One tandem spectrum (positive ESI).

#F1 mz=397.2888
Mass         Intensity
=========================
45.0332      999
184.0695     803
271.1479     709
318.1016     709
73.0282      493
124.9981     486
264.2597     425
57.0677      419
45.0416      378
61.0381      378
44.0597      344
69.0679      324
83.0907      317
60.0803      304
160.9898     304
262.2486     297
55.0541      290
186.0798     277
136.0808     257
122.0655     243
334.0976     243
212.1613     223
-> Fragments with one fitting formula: 73.0282 C3H5O2+, 69.0679 C5H9+, 60.0803 C3H10N+, 57.0677 C4H9+, 55.0541 C4H7+, 45.0332 C2H5O+. Retention 813 s. CE 20.

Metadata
Sample origin: Homo sapiens
Acquired on: Bruker TIMS tof MS
Material: urine
Extract: untreated raw urine
Sample metadata: sample source: Urine; factor: Metabolite peak Area; chromatography: Reversed phase; Bruker Intensity Solo 1.8 C18-2 (2.1 × 100 mm 1.8 μm 90 Å)
Dataset: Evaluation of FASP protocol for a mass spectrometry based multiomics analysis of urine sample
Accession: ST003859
